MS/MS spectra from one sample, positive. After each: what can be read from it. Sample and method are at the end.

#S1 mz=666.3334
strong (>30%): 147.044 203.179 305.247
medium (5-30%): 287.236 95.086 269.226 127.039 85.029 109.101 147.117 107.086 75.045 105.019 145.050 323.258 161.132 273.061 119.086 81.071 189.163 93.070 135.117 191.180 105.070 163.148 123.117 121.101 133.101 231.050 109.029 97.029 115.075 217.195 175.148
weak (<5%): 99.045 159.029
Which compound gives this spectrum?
Ion formula probably C30H52NO15+. Eluted at 5.2 min.
Peak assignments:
75.045 C3H7O2+
81.071 C6H9+
85.029 C4H5O2+
93.070 C7H9+
95.086 C7H11+
97.029 C5H5O2+
99.045 C5H7O2+
105.019 C3H5O4+
105.070 C8H9+
107.086 C8H11+
109.029 C6H5O2+
109.101 C8H13+
115.075 C6H11O2+
119.086 C9H11+
121.101 C9H13+
123.117 C9H15+
127.039 C6H7O3+
133.101 C10H13+
135.117 C10H15+
145.050 C6H9O4+
147.044 C9H7O2+
147.117 C11H15+
159.029 C6H7O5+
161.132 C12H17+
163.148 C12H19+
175.148 C13H19+
189.163 C14H21+
191.180 C14H23+
203.179 C15H23+
217.195 C16H25+
231.050 C9H11O7+
269.226 C20H29+
273.061 C11H13O8+
287.236 C20H31O+
305.247 C20H33O2+
323.258 C20H35O3+

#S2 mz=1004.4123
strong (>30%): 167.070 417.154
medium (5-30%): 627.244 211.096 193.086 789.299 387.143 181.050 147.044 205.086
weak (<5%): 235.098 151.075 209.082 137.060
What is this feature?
Likely formula C49H62O21 ([M+NH4]+, ion C49H66NO21+). Eluted at 5.4 min.
Peak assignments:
147.044 C9H7O2+
167.070 C9H11O3+
181.050 C9H9O4+
193.086 C11H13O3+
205.086 C12H13O3+
211.096 C11H15O4+
387.143 C21H23O7+
417.154 C22H25O8+
627.244 C33H39O12+
789.299 C39H49O17+
Candidates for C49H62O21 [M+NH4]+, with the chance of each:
0.07 COc1ccc(C(O)C(CO)Oc2c(OC)cc(C3OCC4C(c5cc(OC)c(OC(CO)C(O)c6cc(OC)c(OC7OC(C)C(O)C(O)C7O)c(OC)c6)c(OC)c5)OCC34)cc2OC)cc1O (in silico)
0.04 COc1ccc(C(O)C(CO)Oc2c(OC)cc(C3OCC4C(c5cc(OC)c(OC(CO)C(O)c6cccc(OC7OC(CO)C(O)C(O)C7O)c6OC)c(OC)c5)OCC34)cc2OC)cc1OC (in silico)
0.03 COc1cc(C(O)C(CO)Oc2c(OC)cc(C3OCC4C(c5cc(OC)c(OC(CO)C(O)c6cc(OC)c(OC7OC(C)C(O)C(O)C7O)c(OC)c6)c(OC)c5)OCC34)cc2OC)ccc1O (in silico)
0.86 not listed

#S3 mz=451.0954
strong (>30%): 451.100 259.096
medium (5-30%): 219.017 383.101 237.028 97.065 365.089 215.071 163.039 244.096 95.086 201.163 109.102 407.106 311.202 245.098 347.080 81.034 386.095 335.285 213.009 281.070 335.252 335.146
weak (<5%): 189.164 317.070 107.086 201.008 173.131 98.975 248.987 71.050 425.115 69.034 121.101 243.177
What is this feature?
Low-mass fragments fit 109.102 C8H13+, 107.086 C8H11+, 97.065 C6H9O+, 95.086 C7H11+, 81.034 C5H5O+, 69.034 C4H5O+. Formula: undetermined. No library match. Eluted at 5.5 min.

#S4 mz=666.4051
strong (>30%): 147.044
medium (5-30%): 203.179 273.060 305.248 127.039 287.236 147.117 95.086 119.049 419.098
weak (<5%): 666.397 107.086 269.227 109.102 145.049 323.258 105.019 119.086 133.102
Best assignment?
Low-mass fragments fit 147.117 C11H15+, 95.086 C7H11+. Formula: undetermined. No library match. Eluted at 5.2 min.

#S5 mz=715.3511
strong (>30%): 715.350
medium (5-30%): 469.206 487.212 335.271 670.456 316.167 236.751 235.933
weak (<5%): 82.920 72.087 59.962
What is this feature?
Ion formula probably C35H55O15+. Another ion of the same compound would help confirm this. Eluted at 5.4 min.

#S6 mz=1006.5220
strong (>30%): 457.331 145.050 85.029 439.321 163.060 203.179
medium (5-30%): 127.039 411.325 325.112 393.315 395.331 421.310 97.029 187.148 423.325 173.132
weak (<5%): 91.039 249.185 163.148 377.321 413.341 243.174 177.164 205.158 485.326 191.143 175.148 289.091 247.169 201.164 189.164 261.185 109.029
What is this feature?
[M+NH4]+ of C48H76O21; a weak lead is CC1(C)CCC2(C(=O)OC3OC(CO)C(O)C(O)C3O)CCC3(C)C(=CCC4C5(C)CC(O)C(OC6OC(COC7OC(CO)C(O)C(O)C7O)C(O)C(O)C6O)C(C)(C(=O)O)C5CCC43C)C2C1 or something close to it. Eluted at 5.4 min.
Peak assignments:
85.029 C4H5O2+
91.039 C3H7O3+
97.029 C5H5O2+
127.039 C6H7O3+
145.050 C6H9O4+
163.060 C6H11O5+
163.148 C12H19+
173.132 C13H17+
177.164 C13H21+
187.148 C14H19+
203.179 C15H23+
205.158 C14H21O+
243.174 C17H23O+
249.185 C16H25O2+
325.112 C12H21O10+
377.321 C28H41+
393.315 C28H41O+
395.331 C28H43O+
411.325 C28H43O2+
413.341 C28H45O2+
421.310 C29H41O2+
423.325 C29H43O2+
439.321 C29H43O3+
457.331 C29H45O4+

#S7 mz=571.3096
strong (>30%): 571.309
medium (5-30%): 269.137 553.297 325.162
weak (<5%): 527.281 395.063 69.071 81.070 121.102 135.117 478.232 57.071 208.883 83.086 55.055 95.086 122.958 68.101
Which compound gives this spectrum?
Ion formula probably C29H47O11+. Another ion of the same compound would help confirm this. Eluted at 5.5 min.

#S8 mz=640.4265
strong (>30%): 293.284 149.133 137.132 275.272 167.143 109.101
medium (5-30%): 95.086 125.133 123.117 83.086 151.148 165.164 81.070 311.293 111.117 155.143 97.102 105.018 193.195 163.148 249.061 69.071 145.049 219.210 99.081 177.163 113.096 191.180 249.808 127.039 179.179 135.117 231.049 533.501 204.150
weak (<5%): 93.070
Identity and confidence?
Tentative formulas, best first: C31H62NO12+ (score 0.71, explains 100%). If right, neutral C31H58O12, [M+NH4]+. If C31H62NO12+: main product ions: 311.293 C20H39O2+, 293.284 C20H37O+, 275.272 C20H35+, 249.061 C9H13O8+, 231.049 C9H11O7+, 219.210 C16H27+, 193.195 C14H25+, 191.180 C14H23+, 179.179 C13H23+, 167.143 C11H19O+, 165.164 C12H21+, 163.148 C12H19+, 155.143 C10H19O+, 151.148 C11H19+, 149.133 C11H17+, 145.049 C6H9O4+, 137.132 C10H17+, 135.117 C10H15+, 127.039 C6H7O3+, 125.133 C9H17+, 123.117 C9H15+, 113.096 C7H13O+, 111.117 C8H15+, 109.101 C8H13+, 105.018 C3H5O4+, 99.081 C6H11O+, 97.102 C7H13+, 95.086 C7H11+, 93.070 C7H9+, 83.086 C6H11+, 81.070 C6H9+, 69.071 C5H9+. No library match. Eluted at 5.6 min.

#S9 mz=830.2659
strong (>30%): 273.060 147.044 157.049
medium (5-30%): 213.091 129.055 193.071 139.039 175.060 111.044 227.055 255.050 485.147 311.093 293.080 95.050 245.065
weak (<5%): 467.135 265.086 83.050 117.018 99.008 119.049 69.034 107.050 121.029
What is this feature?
Ion formula probably C43H44NO16+. Eluted at 5.0 min.
Peak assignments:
83.050 C5H7O+
95.050 C6H7O+
99.008 C4H3O3+
111.044 C6H7O2+
117.018 C4H5O4+
119.049 C8H7O+
129.055 C6H9O3+
139.039 C7H7O3+
147.044 C9H7O2+
157.049 C7H9O4+
175.060 C7H11O5+
193.071 C7H13O6+
213.091 C14H13O2+
227.055 C10H11O6+
245.065 C10H13O7+
255.050 C11H11O7+
265.086 C17H13O3+
273.060 C11H13O8+
293.080 C18H13O4+
311.093 C18H15O5+
467.135 C25H23O9+

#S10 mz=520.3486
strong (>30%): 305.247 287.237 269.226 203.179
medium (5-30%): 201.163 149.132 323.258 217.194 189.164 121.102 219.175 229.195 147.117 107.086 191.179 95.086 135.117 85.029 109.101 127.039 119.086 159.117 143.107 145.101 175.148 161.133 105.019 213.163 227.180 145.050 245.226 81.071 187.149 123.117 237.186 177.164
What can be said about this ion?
Low-mass fragments fit 161.133 C12H17+, 159.117 C12H15+, 149.132 C11H17+, 147.117 C11H15+, 145.101 C11H13+, 143.107 C8H15O2+, 135.117 C10H15+, 127.039 C6H7O3+, 123.117 C9H15+, 121.102 C9H13+, 119.086 C9H11+, 109.101 C8H13+, 107.086 C8H11+, 105.019 C3H5O4+, 95.086 C7H11+, 85.029 C4H5O2+, 81.071 C6H9+. Formula: undetermined. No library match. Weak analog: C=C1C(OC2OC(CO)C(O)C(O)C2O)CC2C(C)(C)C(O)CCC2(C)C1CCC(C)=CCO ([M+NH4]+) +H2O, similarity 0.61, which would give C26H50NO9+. Eluted at 5.2 min.

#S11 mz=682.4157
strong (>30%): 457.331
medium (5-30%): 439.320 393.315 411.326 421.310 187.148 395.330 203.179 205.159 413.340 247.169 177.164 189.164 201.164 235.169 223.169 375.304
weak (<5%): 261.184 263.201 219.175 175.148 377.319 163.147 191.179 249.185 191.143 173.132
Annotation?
[M+NH4]+ of C36H56O11; a weak lead is CC1(C)CCC2(C(=O)OC3OC(CO)C(O)C(O)C3O)CCC3(C)C(=CCC4C5(C)CC(O)C(O)C(C)(C(=O)O)C5CCC43C)C2C1 or something close to it. Eluted at 5.6 min.
Peak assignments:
177.164 C13H21+
187.148 C14H19+
189.164 C14H21+
201.164 C15H21+
203.179 C15H23+
205.159 C14H21O+
219.175 C15H23O+
223.169 C14H23O2+
235.169 C15H23O2+
247.169 C16H23O2+
261.184 C17H25O2+
263.201 C17H27O2+
375.304 C28H39+
393.315 C28H41O+
395.330 C28H43O+
411.326 C28H43O2+
413.340 C28H45O2+
439.320 C29H43O3+
457.331 C29H45O4+

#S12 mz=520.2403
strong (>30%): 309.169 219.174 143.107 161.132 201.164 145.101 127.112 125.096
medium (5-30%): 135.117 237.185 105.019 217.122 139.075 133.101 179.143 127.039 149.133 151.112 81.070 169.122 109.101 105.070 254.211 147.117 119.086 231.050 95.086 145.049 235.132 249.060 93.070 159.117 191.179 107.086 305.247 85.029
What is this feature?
Ion formula probably C23H38NO12+. A better scan would help confirm this. Eluted at 5.5 min.
Peak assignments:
81.070 C6H9+
85.029 C4H5O2+
93.070 C7H9+
95.086 C7H11+
105.019 C3H5O4+
105.070 C8H9+
107.086 C8H11+
109.101 C8H13+
119.086 C9H11+
125.096 C8H13O+
127.039 C6H7O3+
127.112 C8H15O+
133.101 C10H13+
135.117 C10H15+
139.075 C8H11O2+
143.107 C8H15O2+
145.049 C6H9O4+
145.101 C11H13+
147.117 C11H15+
149.133 C11H17+
151.112 C10H15O+
159.117 C12H15+
161.132 C12H17+
169.122 C10H17O2+
179.143 C12H19O+
191.179 C14H23+
201.164 C15H21+
217.122 C14H17O2+
219.174 C15H23O+
231.050 C9H11O7+
235.132 C14H19O3+
237.185 C15H25O2+
249.060 C9H13O8+
254.211 C15H28NO2+
305.247 C20H33O2+
309.169 C17H25O5+

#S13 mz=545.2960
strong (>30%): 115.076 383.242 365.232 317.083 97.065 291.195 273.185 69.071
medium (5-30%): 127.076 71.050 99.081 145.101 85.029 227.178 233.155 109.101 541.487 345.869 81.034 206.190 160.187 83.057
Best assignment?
Ion formula probably C27H45O11+. Eluted at 5.4 min.
Peak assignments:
69.071 C5H9+
71.050 C4H7O+
81.034 C5H5O+
85.029 C4H5O2+
97.065 C6H9O+
99.081 C6H11O+
109.101 C8H13+
115.076 C6H11O2+
127.076 C7H11O2+
145.101 C11H13+
227.178 C17H23+
233.155 C15H21O2+
273.185 C18H25O2+
291.195 C18H27O3+
365.232 C21H33O5+
383.242 C21H35O6+

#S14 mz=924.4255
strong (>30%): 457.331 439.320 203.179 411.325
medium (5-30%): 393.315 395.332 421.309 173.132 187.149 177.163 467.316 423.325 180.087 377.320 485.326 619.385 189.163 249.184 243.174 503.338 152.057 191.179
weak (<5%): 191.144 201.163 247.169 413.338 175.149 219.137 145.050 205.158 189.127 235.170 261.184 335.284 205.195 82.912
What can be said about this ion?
Likely formula C42H66O19S ([M+NH4]+, ion C42H70NO19S+). Likely class: Prenol lipids. Eluted at 5.6 min.
Peak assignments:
173.132 C13H17+
175.149 C13H19+
177.163 C13H21+
180.087 C6H14NO5+
187.149 C14H19+
189.163 C14H21+
191.144 C13H19O+
191.179 C14H23+
201.163 C15H21+
203.179 C15H23+
243.174 C17H23O+
247.169 C16H23O2+
377.320 C28H41+
393.315 C28H41O+
395.332 C28H43O+
411.325 C28H43O2+
421.309 C29H41O2+
423.325 C29H43O2+
439.320 C29H43O3+
457.331 C29H45O4+
467.316 C30H43O4+

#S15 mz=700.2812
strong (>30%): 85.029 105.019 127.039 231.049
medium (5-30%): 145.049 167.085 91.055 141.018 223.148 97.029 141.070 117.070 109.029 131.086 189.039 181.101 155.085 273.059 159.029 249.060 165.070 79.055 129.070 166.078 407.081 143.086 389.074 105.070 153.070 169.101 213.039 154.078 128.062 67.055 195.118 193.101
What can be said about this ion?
Ion formula probably C32H46NO16+. Eluted at 5.8 min.
Peak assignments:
67.055 C5H7+
79.055 C6H7+
85.029 C4H5O2+
91.055 C7H7+
97.029 C5H5O2+
105.019 C3H5O4+
105.070 C8H9+
109.029 C6H5O2+
117.070 C9H9+
127.039 C6H7O3+
129.070 C10H9+
131.086 C10H11+
141.018 C6H5O4+
141.070 C11H9+
143.086 C11H11+
145.049 C6H9O4+
153.070 C12H9+
155.085 C12H11+
159.029 C6H7O5+
165.070 C13H9+
166.078 C13H10+•
167.085 C13H11+
169.101 C13H13+
181.101 C14H13+
189.039 C7H9O6+
193.101 C15H13+
195.118 C15H15+
213.039 C9H9O6+
223.148 C17H19+
231.049 C9H11O7+
249.060 C9H13O8+
407.081 C15H19O13+

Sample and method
Organism or sample type: Symphyotrichum dumosum
Acquired on: Orbitrap Fusion
Run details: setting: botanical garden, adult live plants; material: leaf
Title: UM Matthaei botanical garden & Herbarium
